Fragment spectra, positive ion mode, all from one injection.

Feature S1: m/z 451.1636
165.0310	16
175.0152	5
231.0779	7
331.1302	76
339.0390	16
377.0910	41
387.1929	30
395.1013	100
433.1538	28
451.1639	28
Mass differences fit H2O to 433.1538, C4H8 to 395.1013. Tentative formulas, best first: C21H28N2O7P+ (100% of fragment height). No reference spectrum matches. RT = 5.3 min

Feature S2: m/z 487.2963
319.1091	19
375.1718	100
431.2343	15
Tentatively CC(C)(C)c1cc2c(c(C(C)(C)C)c1)OP(=O)(O)Oc1c(cc(C(C)(C)C)cc1C(C)(C)C)C2 (C29H43O4P, [M+H]+). Likely class: Organic phosphoric acids and derivatives. RT = 5.4 min.
Candidates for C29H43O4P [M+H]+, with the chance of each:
0.54 CC(C)(C)c1cc2c(c(C(C)(C)C)c1)OP(=O)(O)Oc1c(cc(C(C)(C)C)cc1C(C)(C)C)C2
0.04 CC(C)(C)c1ccc2c(C(C)(C)C)c1Cc1c(C(C)(C)C)ccc(c1C(C)(C)C)OP(=O)(O)O2
0.04 COP1(=O)Oc2c(cc(C(C)(C)C)cc2C(C)(C)C)-c2cc(C(C)(C)C)cc(C(C)(C)C)c2O1
0.04 CC(C)(C)c1cc2c(c(C(C)(C)C)c1)Cc1c(cc(C(C)(C)C)cc1C(C)(C)C)OP(=O)(O)O2
0.34 not listed
Assigned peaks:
319.1091 C17H20O4P+ loss of C12H24
375.1718 C21H28O4P+ loss of C8H16
431.2343 C25H36O4P+ loss of C4H8

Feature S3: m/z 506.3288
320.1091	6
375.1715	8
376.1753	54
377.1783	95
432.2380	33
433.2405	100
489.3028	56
Tentative composition C29H47NO4P+. The selected precursor is its M+2 isotope peak. RT = 5.6 min

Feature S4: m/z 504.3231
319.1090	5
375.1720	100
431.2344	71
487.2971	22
Tentatively CC(C)(C)c1cc2c(c(C(C)(C)C)c1)OP(=O)(O)Oc1c(cc(C(C)(C)C)cc1C(C)(C)C)C2 (C29H43O4P, [M+NH4]+). RT = 5.6 min.
Candidates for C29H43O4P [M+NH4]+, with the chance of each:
0.62 CC(C)(C)c1cc2c(c(C(C)(C)C)c1)OP(=O)(O)Oc1c(cc(C(C)(C)C)cc1C(C)(C)C)C2
0.38 not listed
Assigned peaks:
319.1090 C17H20O4P+ loss of C12H27N
375.1720 C21H28O4P+ loss of C8H19N
431.2344 C25H36O4P+ loss of C4H11N
487.2971 C29H44O4P+ loss of NH3

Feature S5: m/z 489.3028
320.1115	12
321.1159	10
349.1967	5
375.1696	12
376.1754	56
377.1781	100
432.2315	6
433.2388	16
Tentative composition C29H44O4P+. The selected precursor is its M+2 isotope peak. RT = 5.7 min

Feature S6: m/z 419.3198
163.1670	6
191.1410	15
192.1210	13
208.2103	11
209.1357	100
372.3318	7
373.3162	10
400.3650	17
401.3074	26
Mass differences fit H2O to 401.3074, CH2O2 to 373.3162. Formula: undetermined. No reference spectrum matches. RT = 5.7 min

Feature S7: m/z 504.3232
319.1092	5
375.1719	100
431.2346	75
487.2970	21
Tentatively CC(C)(C)c1cc2c(c(C(C)(C)C)c1)OP(=O)(O)Oc1c(cc(C(C)(C)C)cc1C(C)(C)C)C2 (C29H43O4P, [M+NH4]+). RT = 5.8 min.
Candidates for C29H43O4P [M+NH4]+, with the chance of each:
0.62 CC(C)(C)c1cc2c(c(C(C)(C)C)c1)OP(=O)(O)Oc1c(cc(C(C)(C)C)cc1C(C)(C)C)C2
0.38 not listed
Assigned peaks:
319.1092 C17H20O4P+ loss of C12H27N
375.1719 C21H28O4P+ loss of C8H19N
431.2346 C25H36O4P+ loss of C4H11N
487.2970 C29H44O4P+ loss of NH3

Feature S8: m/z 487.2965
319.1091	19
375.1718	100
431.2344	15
Tentatively CC(C)(C)c1cc2c(c(C(C)(C)C)c1)OP(=O)(O)Oc1c(cc(C(C)(C)C)cc1C(C)(C)C)C2 (C29H43O4P, [M+H]+). Likely class: Organic phosphoric acids and derivatives. RT = 5.8 min.
Candidates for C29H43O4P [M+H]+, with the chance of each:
0.54 CC(C)(C)c1cc2c(c(C(C)(C)C)c1)OP(=O)(O)Oc1c(cc(C(C)(C)C)cc1C(C)(C)C)C2
0.04 CC(C)(C)c1ccc2c(C(C)(C)C)c1Cc1c(C(C)(C)C)ccc(c1C(C)(C)C)OP(=O)(O)O2
0.04 COP1(=O)Oc2c(cc(C(C)(C)C)cc2C(C)(C)C)-c2cc(C(C)(C)C)cc(C(C)(C)C)c2O1
0.04 CC(C)(C)c1cc2c(c(C(C)(C)C)c1)Cc1c(cc(C(C)(C)C)cc1C(C)(C)C)OP(=O)(O)O2
0.34 not listed
Assigned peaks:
319.1091 C17H20O4P+ loss of C12H24
375.1718 C21H28O4P+ loss of C8H16
431.2344 C25H36O4P+ loss of C4H8

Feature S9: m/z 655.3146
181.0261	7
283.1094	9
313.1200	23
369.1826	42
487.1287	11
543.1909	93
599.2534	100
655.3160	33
Mass differences fit C4H8 to 599.2534. Tentative formulas, best first: C40H44N2NaO5+ (100% of fragment height). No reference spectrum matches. RT = 5.8 min

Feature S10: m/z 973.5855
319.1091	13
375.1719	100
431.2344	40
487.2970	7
Tentative composition C58H87O8P2+. This scan alone may not settle the call. RT = 5.8 min.
Candidates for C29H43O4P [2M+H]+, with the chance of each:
0.30 CC(C)(C)c1cc2c(c(C(C)(C)C)c1)OP(=O)(O)Oc1c(cc(C(C)(C)C)cc1C(C)(C)C)C2
0.70 not listed

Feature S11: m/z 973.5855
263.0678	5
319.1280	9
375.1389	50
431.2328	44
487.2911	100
Tentative composition C58H87O8P2+. This scan alone may not settle the call. RT = 5.8 min.
Candidates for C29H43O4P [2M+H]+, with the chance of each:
0.30 CC(C)(C)c1cc2c(c(C(C)(C)C)c1)OP(=O)(O)Oc1c(cc(C(C)(C)C)cc1C(C)(C)C)C2
0.70 not listed

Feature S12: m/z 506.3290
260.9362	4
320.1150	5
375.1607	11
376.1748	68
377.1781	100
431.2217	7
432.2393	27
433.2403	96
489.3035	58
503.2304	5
Tentative composition C29H47NO4P+. The selected precursor is its M+2 isotope peak. RT = 5.9 min

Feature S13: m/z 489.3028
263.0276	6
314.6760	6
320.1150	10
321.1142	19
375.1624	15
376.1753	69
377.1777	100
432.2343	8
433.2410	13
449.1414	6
Tentative composition C29H44O4P+. The selected precursor is its M+2 isotope peak. RT = 5.9 min

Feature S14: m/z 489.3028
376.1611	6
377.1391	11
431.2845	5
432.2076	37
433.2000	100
Tentative composition C29H44O4P+. The selected precursor is its M+2 isotope peak. RT = 5.9 min

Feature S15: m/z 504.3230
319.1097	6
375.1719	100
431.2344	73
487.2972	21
Tentatively CC(C)(C)c1cc2c(c(C(C)(C)C)c1)OP(=O)(O)Oc1c(cc(C(C)(C)C)cc1C(C)(C)C)C2 (C29H43O4P, [M+NH4]+). RT = 5.9 min.
Candidates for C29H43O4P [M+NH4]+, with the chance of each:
0.62 CC(C)(C)c1cc2c(c(C(C)(C)C)c1)OP(=O)(O)Oc1c(cc(C(C)(C)C)cc1C(C)(C)C)C2
0.38 not listed
Assigned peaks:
319.1097 C17H20O4P+ loss of C12H27N
375.1719 C21H28O4P+ loss of C8H19N
431.2344 C25H36O4P+ loss of C4H11N
487.2972 C29H44O4P+ loss of NH3

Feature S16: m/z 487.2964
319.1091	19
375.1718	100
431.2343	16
Tentatively CC(C)(C)c1cc2c(c(C(C)(C)C)c1)OP(=O)(O)Oc1c(cc(C(C)(C)C)cc1C(C)(C)C)C2 (C29H43O4P, [M+H]+). Likely class: Organic phosphoric acids and derivatives. RT = 5.9 min.
Candidates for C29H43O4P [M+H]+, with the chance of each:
0.54 CC(C)(C)c1cc2c(c(C(C)(C)C)c1)OP(=O)(O)Oc1c(cc(C(C)(C)C)cc1C(C)(C)C)C2
0.04 CC(C)(C)c1ccc2c(C(C)(C)C)c1Cc1c(C(C)(C)C)ccc(c1C(C)(C)C)OP(=O)(O)O2
0.04 COP1(=O)Oc2c(cc(C(C)(C)C)cc2C(C)(C)C)-c2cc(C(C)(C)C)cc(C(C)(C)C)c2O1
0.04 CC(C)(C)c1cc2c(c(C(C)(C)C)c1)Cc1c(cc(C(C)(C)C)cc1C(C)(C)C)OP(=O)(O)O2
0.34 not listed
Assigned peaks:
319.1091 C17H20O4P+ loss of C12H24
375.1718 C21H28O4P+ loss of C8H16
431.2343 C25H36O4P+ loss of C4H8

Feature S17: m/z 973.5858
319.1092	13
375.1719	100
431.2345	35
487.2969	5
Tentative composition C58H87O8P2+. This scan alone may not settle the call. RT = 6.0 min.
Candidates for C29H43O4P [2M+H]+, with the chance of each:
0.30 CC(C)(C)c1cc2c(c(C(C)(C)C)c1)OP(=O)(O)Oc1c(cc(C(C)(C)C)cc1C(C)(C)C)C2
0.70 not listed

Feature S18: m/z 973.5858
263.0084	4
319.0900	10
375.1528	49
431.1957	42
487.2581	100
Tentative composition C58H87O8P2+. This scan alone may not settle the call. RT = 6.0 min.
Candidates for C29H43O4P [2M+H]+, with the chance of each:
0.30 CC(C)(C)c1cc2c(c(C(C)(C)C)c1)OP(=O)(O)Oc1c(cc(C(C)(C)C)cc1C(C)(C)C)C2
0.70 not listed

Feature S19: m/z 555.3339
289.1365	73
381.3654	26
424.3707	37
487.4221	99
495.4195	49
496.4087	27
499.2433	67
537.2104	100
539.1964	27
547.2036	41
Formula: undetermined. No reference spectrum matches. RT = 6.0 min

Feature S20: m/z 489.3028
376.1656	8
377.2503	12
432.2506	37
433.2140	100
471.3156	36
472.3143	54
Tentative composition C29H44O4P+. The selected precursor is its M+2 isotope peak. RT = 6.0 min

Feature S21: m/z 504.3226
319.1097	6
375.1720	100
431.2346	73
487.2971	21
Tentatively CC(C)(C)c1cc2c(c(C(C)(C)C)c1)OP(=O)(O)Oc1c(cc(C(C)(C)C)cc1C(C)(C)C)C2 (C29H43O4P, [M+NH4]+). RT = 6.1 min.
Candidates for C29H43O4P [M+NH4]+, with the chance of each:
0.62 CC(C)(C)c1cc2c(c(C(C)(C)C)c1)OP(=O)(O)Oc1c(cc(C(C)(C)C)cc1C(C)(C)C)C2
0.38 not listed
Assigned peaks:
319.1097 C17H20O4P+ loss of C12H27N
375.1720 C21H28O4P+ loss of C8H19N
431.2346 C25H36O4P+ loss of C4H11N
487.2971 C29H44O4P+ loss of NH3

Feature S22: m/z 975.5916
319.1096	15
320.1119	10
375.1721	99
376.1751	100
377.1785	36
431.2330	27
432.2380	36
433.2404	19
Tentative composition C58H87O8P2+. The selected precursor is its M+2 isotope peak. RT = 6.1 min

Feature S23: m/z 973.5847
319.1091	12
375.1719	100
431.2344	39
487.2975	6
Tentative composition C58H87O8P2+. This scan alone may not settle the call. RT = 6.1 min.
Candidates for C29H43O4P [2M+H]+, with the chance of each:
0.30 CC(C)(C)c1cc2c(c(C(C)(C)C)c1)OP(=O)(O)Oc1c(cc(C(C)(C)C)cc1C(C)(C)C)C2
0.70 not listed

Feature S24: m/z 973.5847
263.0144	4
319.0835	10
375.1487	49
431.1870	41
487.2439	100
Tentative composition C58H87O8P2+. This scan alone may not settle the call. RT = 6.1 min.
Candidates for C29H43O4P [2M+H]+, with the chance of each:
0.30 CC(C)(C)c1cc2c(c(C(C)(C)C)c1)OP(=O)(O)Oc1c(cc(C(C)(C)C)cc1C(C)(C)C)C2
0.70 not listed

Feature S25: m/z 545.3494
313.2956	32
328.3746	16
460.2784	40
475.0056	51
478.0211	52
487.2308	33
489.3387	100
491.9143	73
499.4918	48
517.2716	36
Tentative composition C31H50N2O4P+. This ion alone may not settle the call. Some main peaks are unassigned, so the spectrum may be mixed. RT = 6.2 min

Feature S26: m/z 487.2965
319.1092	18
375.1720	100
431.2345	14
Tentatively CC(C)(C)c1cc2c(c(C(C)(C)C)c1)OP(=O)(O)Oc1c(cc(C(C)(C)C)cc1C(C)(C)C)C2 (C29H43O4P, [M+H]+). Likely class: Organic phosphoric acids and derivatives. RT = 6.2 min.
Candidates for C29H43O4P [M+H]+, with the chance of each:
0.54 CC(C)(C)c1cc2c(c(C(C)(C)C)c1)OP(=O)(O)Oc1c(cc(C(C)(C)C)cc1C(C)(C)C)C2
0.04 CC(C)(C)c1ccc2c(C(C)(C)C)c1Cc1c(C(C)(C)C)ccc(c1C(C)(C)C)OP(=O)(O)O2
0.04 COP1(=O)Oc2c(cc(C(C)(C)C)cc2C(C)(C)C)-c2cc(C(C)(C)C)cc(C(C)(C)C)c2O1
0.04 CC(C)(C)c1cc2c(c(C(C)(C)C)c1)Cc1c(cc(C(C)(C)C)cc1C(C)(C)C)OP(=O)(O)O2
0.34 not listed
Assigned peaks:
319.1092 C17H20O4P+ loss of C12H24
375.1720 C21H28O4P+ loss of C8H16
431.2345 C25H36O4P+ loss of C4H8

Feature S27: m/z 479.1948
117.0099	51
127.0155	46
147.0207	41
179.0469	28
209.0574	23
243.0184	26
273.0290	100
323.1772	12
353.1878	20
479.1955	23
Likely formula C21H36O8P2 ([M+H]+, ion C21H37O8P2+). RT = 6.4 min.
Candidates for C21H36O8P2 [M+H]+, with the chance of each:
0.13 COP(=O)(OC)OCC1(CO)COP(Oc2ccc(C(C)(C)C)cc2C(C)(C)C)OC1 (in silico)
0.87 not listed
Assigned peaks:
127.0155 C2H8O4P+
147.0207 C5H8O3P+
179.0469 C6H12O4P+
209.0574 C7H14O5P+
243.0184 C6H13O6P2+
273.0290 C7H15O7P2+
323.1772 C18H28O3P+ loss of C3H9O5P
353.1878 C19H30O4P+ loss of C2H7O4P
479.1955 C21H37O8P2+ (precursor)

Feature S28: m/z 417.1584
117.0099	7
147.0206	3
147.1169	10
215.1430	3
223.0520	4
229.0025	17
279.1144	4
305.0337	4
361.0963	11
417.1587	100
Tentatively CC(C)(C)c1ccc(OP2OCC3(COP(O)OC3)CO2)c(C(C)(C)C)c1 (C19H30O6P2, [M+H]+). RT = 6.4 min.
Candidates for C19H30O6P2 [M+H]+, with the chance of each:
0.58 CC(C)(C)c1ccc(OP2OCC3(COP(O)OC3)CO2)c(C(C)(C)C)c1
0.42 not listed
Assigned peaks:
147.0206 C5H8O3P+
147.1169 C11H15+
215.1430 C15H19O+
229.0025 C5H11O6P2+ loss of C14H20
305.0337 C11H15O6P2+ loss of C8H16
361.0963 C15H23O6P2+ loss of C4H8
417.1587 C19H31O6P2+ (precursor)

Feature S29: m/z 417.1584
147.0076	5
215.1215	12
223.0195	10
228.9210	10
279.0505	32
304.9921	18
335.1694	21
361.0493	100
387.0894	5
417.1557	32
Tentative composition C19H31O6P2+. This scan alone may not settle the call. Some main peaks are unassigned, so the spectrum may be mixed. RT = 6.4 min

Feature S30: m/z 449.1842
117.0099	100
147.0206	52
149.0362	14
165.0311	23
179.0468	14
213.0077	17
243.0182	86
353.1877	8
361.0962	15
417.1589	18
Tentative composition C20H35O7P2+. RT = 6.5 min.
Assigned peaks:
147.0206 C5H8O3P+
149.0362 C5H10O3P+
165.0311 C5H10O4P+
179.0468 C6H12O4P+
213.0077 C5H11O5P2+
243.0182 C6H13O6P2+
353.1877 C19H30O4P+ loss of CH5O3P
361.0962 C15H23O6P2+ loss of C5H12O
417.1589 C19H31O6P2+ loss of CH4O

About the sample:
Species: Homo sapiens
Acquired on: LTQ Velos ETD
Preparation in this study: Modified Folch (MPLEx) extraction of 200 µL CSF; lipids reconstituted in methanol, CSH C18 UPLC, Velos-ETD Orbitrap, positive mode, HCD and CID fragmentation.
Material: cerebrospinal fluid
Method: lipidomics LC-MS/MS positive mode
Clinical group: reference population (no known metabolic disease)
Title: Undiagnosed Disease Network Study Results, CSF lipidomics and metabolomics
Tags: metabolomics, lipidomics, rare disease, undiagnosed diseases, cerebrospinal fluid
